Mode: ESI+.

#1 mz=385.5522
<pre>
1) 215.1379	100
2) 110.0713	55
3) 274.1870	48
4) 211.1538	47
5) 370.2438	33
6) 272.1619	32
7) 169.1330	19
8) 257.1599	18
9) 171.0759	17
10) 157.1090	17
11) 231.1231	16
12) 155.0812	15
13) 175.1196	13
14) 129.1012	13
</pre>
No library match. Formula: undetermined. Elutes at 162 s.

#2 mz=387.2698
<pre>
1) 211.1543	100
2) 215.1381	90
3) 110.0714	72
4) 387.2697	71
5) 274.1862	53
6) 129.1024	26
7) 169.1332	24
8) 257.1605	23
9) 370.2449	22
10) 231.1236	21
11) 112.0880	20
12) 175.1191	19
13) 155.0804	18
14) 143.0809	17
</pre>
C17H35N6O4+; most likely C17H34N6O4 as [M+H]+. No structure assigned. Elutes at 162 s.
Annotated peaks: 110.0714 = C5H8N3+ | 129.1024 = C6H13N2O+ | 143.0809 = C6H11N2O2+ | 155.0804 = C7H11N2O2+ | 169.1332 = C9H17N2O+ | 175.1191 = C6H15N4O2+ | 211.1543 = C10H19N4O+ (loss of C7H16N2O3) | 215.1381 = C10H19N2O3+ (loss of C7H16N4O) | 231.1236 = C14H17NO2+• | 257.1605 = C11H21N4O3+ (loss of C6H14N2O) | 274.1862 = C11H24N5O3+ (loss of C6H11NO) | 370.2449 = C17H32N5O4+ (loss of NH3) | 387.2697 = precursor

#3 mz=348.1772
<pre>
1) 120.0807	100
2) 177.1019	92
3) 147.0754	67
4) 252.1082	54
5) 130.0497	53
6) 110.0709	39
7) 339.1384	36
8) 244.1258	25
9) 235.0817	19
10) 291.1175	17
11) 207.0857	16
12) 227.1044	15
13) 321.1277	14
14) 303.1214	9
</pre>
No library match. Formula: undetermined. Low-mass fragments fit 147.0754 C5H11N2O3+, 130.0497 C5H8NO3+. Elutes at 162 s.

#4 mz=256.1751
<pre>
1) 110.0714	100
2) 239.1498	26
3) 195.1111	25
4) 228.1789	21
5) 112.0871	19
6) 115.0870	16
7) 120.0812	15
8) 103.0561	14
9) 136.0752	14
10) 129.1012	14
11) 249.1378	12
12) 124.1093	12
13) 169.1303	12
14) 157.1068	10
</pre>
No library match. Ranked ion formulas (unconfirmed): C11H22N5O2+ (score 0.09, explains 57%). Precursor loses CO to 228.1789. Low-mass fragments fit 115.0870 C5H11N2O+. Elutes at 165 s.

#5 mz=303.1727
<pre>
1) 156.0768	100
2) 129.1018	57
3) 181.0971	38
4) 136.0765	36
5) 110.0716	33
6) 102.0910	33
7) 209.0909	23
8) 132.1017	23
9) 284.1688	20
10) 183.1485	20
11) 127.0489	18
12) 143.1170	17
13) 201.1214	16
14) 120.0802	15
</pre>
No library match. Ranked ion formulas (unconfirmed): C14H27N2O3S+ (score 0.24, explains 73%). Elutes at 165 s.

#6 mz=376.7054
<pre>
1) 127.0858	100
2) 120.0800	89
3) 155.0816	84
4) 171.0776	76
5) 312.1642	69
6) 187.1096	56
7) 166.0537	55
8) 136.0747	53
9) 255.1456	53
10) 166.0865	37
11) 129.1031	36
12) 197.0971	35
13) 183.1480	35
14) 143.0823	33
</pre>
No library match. Formula: undetermined. Low-mass fragments fit 166.0865 C9H12NO2+. Elutes at 165 s.

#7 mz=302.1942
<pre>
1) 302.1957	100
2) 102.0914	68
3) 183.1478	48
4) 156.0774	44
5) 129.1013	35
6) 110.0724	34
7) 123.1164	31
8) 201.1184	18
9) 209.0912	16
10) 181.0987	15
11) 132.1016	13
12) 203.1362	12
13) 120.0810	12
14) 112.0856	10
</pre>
Tentative composition C15H28NO5+. This scan alone may not settle the call. Elutes at 168 s.
Chance of each structure for C15H27NO5 [M+H]+: 0.10 CC1(C)CC(OC(=O)CCC(=O)O)CC(C)(C)N1CCO | 0.08 CCON1C(C)(C)CC(OC(=O)CCC(=O)O)CC1(C)C | 0.82 something else
Annotated peaks: 102.0914 = C5H12NO+ | 123.1164 = C9H15+ (loss of C6H13NO5) | 132.1016 = C6H14NO2+ (loss of C9H14O3)

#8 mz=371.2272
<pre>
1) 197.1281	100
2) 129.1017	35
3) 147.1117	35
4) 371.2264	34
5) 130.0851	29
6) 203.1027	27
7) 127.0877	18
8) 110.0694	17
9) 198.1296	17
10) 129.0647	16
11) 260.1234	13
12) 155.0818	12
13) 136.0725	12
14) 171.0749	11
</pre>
C17H31N4O5+; most likely C17H30N4O5 as [M+H]+. No structure assigned. Elutes at 169 s.
Chance of each structure for C17H30N4O5 [M+H]+: 0.11 Pyroglutamylisoleucyllysine, CCC(C)C(NC(=O)C1CCC(=O)N1)C(=O)NC(CCCCN)C(=O)O | 0.11 PyroGlu-Leu-Lys, CC(C)CC(NC(=O)C1CCC(=O)N1)C(=O)NC(CCCCN)C(=O)O | 0.78 something else
Annotated peaks: 129.0647 = C5H9N2O2+ | 129.1017 = C6H13N2O+ | 130.0851 = C6H12NO2+ | 147.1117 = C6H15N2O2+ | 155.0818 = C7H11N2O2+ | 171.0749 = C7H11N2O3+ | 197.1281 = C10H17N2O2+ (loss of C7H14N2O3) | 203.1027 = C8H15N2O4+ (loss of C9H16N2O) | 260.1234 = C10H18N3O5+ (loss of C7H13N) | 371.2264 = precursor

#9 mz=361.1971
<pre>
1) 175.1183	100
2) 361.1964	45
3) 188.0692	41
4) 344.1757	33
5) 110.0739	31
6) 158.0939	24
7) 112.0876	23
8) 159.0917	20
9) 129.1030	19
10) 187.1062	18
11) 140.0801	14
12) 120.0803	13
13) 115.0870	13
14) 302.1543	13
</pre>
C17H25N6O3+; most likely C17H24N6O3 as [M+H]+. No structure assigned. Elutes at 169 s.
Chance of each structure for C17H24N6O3 [M+H]+: 0.38 tryptophylarginine, NC(N)=NCCCC(NC(=O)C(N)Cc1c[nH]c2ccccc12)C(=O)O | 0.29 N=C(N)NCCCC(N)C(=O)NC(Cc1c[nH]c2ccccc12)C(=O)O | 0.33 something else
Annotated peaks: 115.0870 = C5H11N2O+ | 159.0917 = C10H11N2+ | 175.1183 = C6H15N4O2+ (loss of C11H10N2O) | 187.1062 = C8H15N2O3+ (loss of C9H10N4) | 188.0692 = C11H10NO2+ (loss of C6H15N5O) | 361.1964 = precursor

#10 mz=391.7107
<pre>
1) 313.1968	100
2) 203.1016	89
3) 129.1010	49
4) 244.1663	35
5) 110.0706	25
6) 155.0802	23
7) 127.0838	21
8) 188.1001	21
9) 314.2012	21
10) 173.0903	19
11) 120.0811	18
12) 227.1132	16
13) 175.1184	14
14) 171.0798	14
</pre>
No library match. Formula: undetermined. Low-mass fragments fit 110.0706 C5H8N3+. Elutes at 170 s.

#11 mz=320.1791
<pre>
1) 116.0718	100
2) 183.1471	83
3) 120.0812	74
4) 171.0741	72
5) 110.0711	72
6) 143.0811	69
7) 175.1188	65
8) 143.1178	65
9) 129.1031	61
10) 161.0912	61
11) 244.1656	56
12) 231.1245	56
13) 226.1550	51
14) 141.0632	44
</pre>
Tentative composition C13H26N3O6+. The call may need more than this one scan. Elutes at 170 s.
Annotated peaks: 110.0711 = C5H8N3+ | 143.0811 = C6H11N2O2+ (loss of C7H15NO4) | 143.1178 = C7H15N2O+ (loss of C6H11NO5) | 161.0912 = C6H13N2O3+ (loss of C7H13NO3) | 226.1550 = C11H20N3O2+ (loss of C2H6O4) | 244.1656 = C11H22N3O3+ (loss of C2H4O3)

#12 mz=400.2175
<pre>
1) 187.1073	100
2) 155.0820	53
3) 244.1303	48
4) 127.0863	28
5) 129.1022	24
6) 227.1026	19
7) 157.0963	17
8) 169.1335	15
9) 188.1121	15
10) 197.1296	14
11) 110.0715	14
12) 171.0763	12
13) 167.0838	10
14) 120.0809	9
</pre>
C17H30N5O6+; most likely C17H29N5O6 as [M+H]+. No structure assigned. Class: Polypeptides. Elutes at 170 s.
Annotated peaks: 110.0715 = C5H8N3+ | 127.0863 = C6H11N2O+ | 129.1022 = C6H13N2O+ | 155.0820 = C7H11N2O2+ | 157.0963 = C7H13N2O2+ | 169.1335 = C9H17N2O+ | 171.0763 = C7H11N2O3+ | 187.1073 = C8H15N2O3+ | 227.1026 = C10H15N2O4+ (loss of C7H15N3O2)

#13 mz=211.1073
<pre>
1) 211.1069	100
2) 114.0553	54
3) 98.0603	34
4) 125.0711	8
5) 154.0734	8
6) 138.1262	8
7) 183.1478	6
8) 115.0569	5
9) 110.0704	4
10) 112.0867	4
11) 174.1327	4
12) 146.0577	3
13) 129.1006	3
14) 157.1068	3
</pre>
C10H15N2O3+; most likely C10H14N2O3 as [M+H]+. No structure assigned. This scan alone may not settle the call. Elutes at 171 s.
Annotated peaks: 98.0603 = C5H8NO+ (loss of C5H7NO2) | 114.0553 = C5H8NO2+ (loss of C5H7NO) | 125.0711 = C6H9N2O+ (loss of C4H6O2) | 154.0734 = C7H10N2O2+• | 211.1069 = precursor

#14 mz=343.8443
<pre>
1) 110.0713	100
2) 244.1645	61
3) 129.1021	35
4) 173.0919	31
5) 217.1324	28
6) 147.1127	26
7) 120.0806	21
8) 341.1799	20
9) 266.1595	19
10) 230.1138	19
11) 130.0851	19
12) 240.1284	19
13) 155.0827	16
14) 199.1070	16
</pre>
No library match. Formula: undetermined. Low-mass fragments fit 129.1021 C6H13N2O+. Elutes at 173 s.

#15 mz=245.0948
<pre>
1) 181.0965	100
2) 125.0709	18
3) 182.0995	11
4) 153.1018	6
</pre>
[M+H]+ of C10H16N2O3S; a weak lead is Cyclo(L-Pro-OMet), C[S+]([O-])CCC1NC(=O)C2CCCN2C1=O or something close to it. Class: Carboxylic acids and derivatives. Elutes at 174 s.
Chance of each structure for C10H16N2O3S [M+H]+: 0.63 Cyclo(L-Pro-OMet), C[S+]([O-])CCC1NC(=O)C2CCCN2C1=O | 0.37 something else
Annotated peaks: 125.0709 = C6H9N2O+ (loss of C4H8O2S) | 153.1018 = C8H13N2O+ (loss of C2H4O2S) | 181.0965 = C9H13N2O2+ (loss of CH4OS)

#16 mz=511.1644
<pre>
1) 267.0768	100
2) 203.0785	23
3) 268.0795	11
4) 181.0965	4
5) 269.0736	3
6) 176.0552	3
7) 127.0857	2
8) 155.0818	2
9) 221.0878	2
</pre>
Tentative composition C20H32N4NaO6S2+. Class: Carboxylic acids and derivatives. Elutes at 175 s.
Annotated peaks: 203.0785 = C9H12N2NaO2+

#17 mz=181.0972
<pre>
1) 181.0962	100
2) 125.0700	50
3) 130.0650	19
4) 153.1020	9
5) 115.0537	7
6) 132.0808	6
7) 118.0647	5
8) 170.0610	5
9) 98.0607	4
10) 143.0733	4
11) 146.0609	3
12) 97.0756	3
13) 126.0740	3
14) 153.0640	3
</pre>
Tentative composition C9H13N2O2+. Elutes at 175 s.
Annotated peaks: 97.0756 = C5H9N2+ (loss of C4H4O2) | 98.0607 = C5H8NO+ (loss of C4H5NO) | 118.0647 = C8H8N+ (loss of CH5NO2) | 125.0700 = C6H9N2O+ (loss of C3H4O) | 153.1020 = C8H13N2O+ (loss of CO) | 181.0962 = precursor

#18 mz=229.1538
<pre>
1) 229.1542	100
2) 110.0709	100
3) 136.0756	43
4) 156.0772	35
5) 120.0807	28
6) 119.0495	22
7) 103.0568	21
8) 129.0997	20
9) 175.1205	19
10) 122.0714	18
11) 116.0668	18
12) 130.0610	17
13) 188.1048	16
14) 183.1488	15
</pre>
Tentative composition C11H21N2O3+. This ion alone may not settle the call. Elutes at 176 s.

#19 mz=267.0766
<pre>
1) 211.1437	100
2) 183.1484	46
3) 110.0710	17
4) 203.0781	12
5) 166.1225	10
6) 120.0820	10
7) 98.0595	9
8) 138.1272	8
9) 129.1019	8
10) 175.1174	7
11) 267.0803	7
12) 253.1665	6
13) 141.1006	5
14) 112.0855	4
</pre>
Ion formula C10H16N2NaO3S+; adduct and structure open. This ion alone may not settle the call. Much of the strong signal is not assigned to this ion. Elutes at 176 s.

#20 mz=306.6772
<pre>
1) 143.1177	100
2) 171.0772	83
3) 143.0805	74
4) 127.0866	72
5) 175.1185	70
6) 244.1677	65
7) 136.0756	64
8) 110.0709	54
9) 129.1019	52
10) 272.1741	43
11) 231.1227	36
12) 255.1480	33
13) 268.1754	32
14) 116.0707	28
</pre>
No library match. Formula: undetermined. Elutes at 178 s.

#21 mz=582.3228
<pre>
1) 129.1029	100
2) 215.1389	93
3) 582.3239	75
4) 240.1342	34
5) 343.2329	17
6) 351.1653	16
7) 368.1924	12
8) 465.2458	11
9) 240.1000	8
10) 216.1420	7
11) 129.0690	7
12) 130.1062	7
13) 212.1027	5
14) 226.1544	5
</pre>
C26H44N7O8+; most likely C26H43N7O8 as [M+H]+. No structure assigned. Elutes at 179 s.
Annotated peaks: 129.0690 = C10H9+ | 212.1027 = C9H14N3O3+ | 215.1389 = C10H19N2O3+ | 226.1544 = C11H20N3O2+ | 240.1342 = C11H18N3O3+ | 343.2329 = C16H31N4O4+ | 351.1653 = C16H23N4O5+ | 368.1924 = C16H26N5O5+ | 582.3239 = precursor

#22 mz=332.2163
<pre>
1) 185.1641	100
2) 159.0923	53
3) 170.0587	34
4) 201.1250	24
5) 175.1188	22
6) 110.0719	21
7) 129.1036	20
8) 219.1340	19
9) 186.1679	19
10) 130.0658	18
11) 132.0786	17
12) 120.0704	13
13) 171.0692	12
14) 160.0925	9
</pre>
Tentative composition C15H30N3O5+. This scan alone may not settle the call. Elutes at 180 s.
Chance of each structure for C15H29N3O5 [M+H]+: 0.05 Leu-Val-Thr, CC(C)CC(N)C(=O)NC(C(=O)NC(C(=O)O)C(C)O)C(C)C | 0.03 Val-Ile-Thr, CCC(C)C(NC(=O)C(N)C(C)C)C(=O)NC(C(=O)O)C(C)O | 0.03 Val-Leu-Thr, CC(C)CC(NC(=O)C(N)C(C)C)C(=O)NC(C(=O)O)C(C)O | 0.89 something else
Annotated peaks: 170.0587 = C11H8NO+ (loss of C4H22N2O4) | 185.1641 = C10H21N2O+ (loss of C5H9NO4) | 201.1250 = C12H15N3+• | 219.1340 = C9H19N2O4+ (loss of C6H11NO)

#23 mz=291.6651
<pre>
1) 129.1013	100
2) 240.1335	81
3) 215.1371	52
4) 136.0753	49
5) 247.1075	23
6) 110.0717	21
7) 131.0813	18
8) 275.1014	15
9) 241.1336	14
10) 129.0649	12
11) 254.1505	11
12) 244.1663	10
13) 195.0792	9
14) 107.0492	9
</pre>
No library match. Formula: undetermined. Elutes at 180 s.

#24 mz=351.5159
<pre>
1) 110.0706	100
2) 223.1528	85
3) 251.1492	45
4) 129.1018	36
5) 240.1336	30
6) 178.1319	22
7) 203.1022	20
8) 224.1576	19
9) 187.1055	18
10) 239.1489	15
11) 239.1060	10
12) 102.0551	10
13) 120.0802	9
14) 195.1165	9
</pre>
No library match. Formula: undetermined. Low-mass fragments fit 110.0706 C5H8N3+, 102.0551 C4H8NO2+. Elutes at 180 s.

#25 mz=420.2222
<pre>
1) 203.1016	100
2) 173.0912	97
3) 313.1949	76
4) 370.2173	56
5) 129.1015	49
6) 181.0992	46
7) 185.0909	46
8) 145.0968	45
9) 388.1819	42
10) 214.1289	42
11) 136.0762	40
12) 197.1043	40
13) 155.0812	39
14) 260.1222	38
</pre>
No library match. Formula: undetermined. Low-mass fragments fit 173.0912 C7H13N2O3+, 136.0762 C8H10NO+. Elutes at 183 s.

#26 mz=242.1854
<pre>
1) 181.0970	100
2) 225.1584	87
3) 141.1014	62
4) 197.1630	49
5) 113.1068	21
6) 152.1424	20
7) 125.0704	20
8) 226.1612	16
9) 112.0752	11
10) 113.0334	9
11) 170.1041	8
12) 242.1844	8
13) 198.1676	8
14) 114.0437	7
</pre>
C12H24N3O2+; most likely C12H23N3O2 as [M+H]+. No structure assigned. Elutes at 184 s.
Chance of each structure for C12H23N3O2 [M+H]+: 0.25 3-(4-aminobutyl)-6-(2-methylpropyl)piperazine-2,5-dione, CC(C)CC1NC(=O)C(CCCCN)NC1=O | 0.06 3-(4-aminobutyl)-6-[(2S)-butan-2-yl]piperazine-2,5-dione, CCC(C)C1NC(=O)C(CCCCN)NC1=O (in silico) | 0.69 something else
Annotated peaks: 112.0752 = C6H10NO+ (loss of C6H14N2O) | 113.0334 = C4H5N2O2+ (loss of C8H19N) | 113.1068 = C6H13N2+ (loss of C6H11NO2) | 125.0704 = C6H9N2O+ (loss of C6H15NO) | 141.1014 = C7H13N2O+ (loss of C5H11NO) | 152.1424 = C10H18N+ (loss of C2H6N2O2) | 197.1630 = C11H21N2O+ (loss of CH3NO) | 225.1584 = C12H21N2O2+ (loss of NH3) | 242.1844 = precursor

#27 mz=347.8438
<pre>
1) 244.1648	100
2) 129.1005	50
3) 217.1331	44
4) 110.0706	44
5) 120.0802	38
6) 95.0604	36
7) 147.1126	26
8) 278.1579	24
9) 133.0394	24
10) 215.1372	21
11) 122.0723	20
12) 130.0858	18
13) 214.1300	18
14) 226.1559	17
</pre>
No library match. Formula: undetermined. Low-mass fragments fit 110.0706 C5H8N3+, 95.0604 C5H7N2+. Elutes at 184 s.

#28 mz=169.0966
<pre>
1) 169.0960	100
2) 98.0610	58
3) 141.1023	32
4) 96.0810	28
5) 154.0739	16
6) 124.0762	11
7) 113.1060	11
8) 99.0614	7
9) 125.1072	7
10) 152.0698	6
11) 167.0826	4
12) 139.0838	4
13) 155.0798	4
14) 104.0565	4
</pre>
C8H13N2O2+; most likely C8H12N2O2 as [M+H]+. No structure assigned. Elutes at 186 s.
Chance of each structure for C8H12N2O2 [M+H]+: 0.49 Cyclo(-Ala-Pro), CC1N=C(O)C2CCCN2C1=O | 0.15 3-methyl-6-propan-2-ylidenepiperazine-2,5-dione, CC(C)=C1NC(=O)C(C)NC1=O | 0.36 something else
Annotated peaks: 96.0810 = C6H10N+ (loss of C2H3NO2) | 113.1060 = C6H13N2+ (loss of C2O2) | 124.0762 = C7H10NO+ (loss of CH3NO) | 125.1072 = C7H13N2+ (loss of CO2) | 141.1023 = C7H13N2O+ (loss of CO) | 152.0698 = C8H10NO2+ (loss of NH3) | 154.0739 = C7H10N2O2+• | 169.0960 = precursor

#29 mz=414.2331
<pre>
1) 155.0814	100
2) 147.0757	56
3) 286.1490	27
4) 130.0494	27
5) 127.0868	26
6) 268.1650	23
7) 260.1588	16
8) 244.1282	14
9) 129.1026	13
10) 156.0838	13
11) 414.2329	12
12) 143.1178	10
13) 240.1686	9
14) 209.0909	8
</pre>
[M+H]+ of C18H31N5O6; a weak lead is CC(C)CC(NC(=O)CNC(=O)C1CCCN1)C(=O)NC(CCC(N)=O)C(=O)O or something close to it. Class: Polypeptides. Elutes at 188 s.
Chance of each structure for C18H31N5O6 [M+H]+: 0.19 CC(C)CC(NC(=O)CNC(=O)C1CCCN1)C(=O)NC(CCC(N)=O)C(=O)O | 0.05 CCC(C)C(NC(=O)CNC(=O)C1CCCN1)C(=O)NC(CCC(N)=O)C(=O)O (in silico) | 0.76 something else
Annotated peaks: 127.0868 = C6H11N2O+ | 129.1026 = C6H13N2O+ | 130.0494 = C5H8NO3+ | 143.1178 = C7H15N2O+ | 147.0757 = C5H11N2O3+ | 155.0814 = C7H11N2O2+ | 209.0909 = C10H13N2O3+ | 240.1686 = C12H22N3O2+ (loss of C6H10N2O4) | 244.1282 = C10H18N3O4+ (loss of C8H14N2O2) | 260.1588 = C11H22N3O4+ (loss of C7H10N2O2) | 268.1650 = C13H22N3O3+ (loss of C5H10N2O3) | 286.1490 = C11H20N5O4+ (loss of C7H12O2) | 414.2329 = precursor

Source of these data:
Instrument: maXis
Sample metadata: method: C18 reversed phase, ESI positive, maXis Q-TOF; medium: BHI liquid medium; run type: medium control
Title: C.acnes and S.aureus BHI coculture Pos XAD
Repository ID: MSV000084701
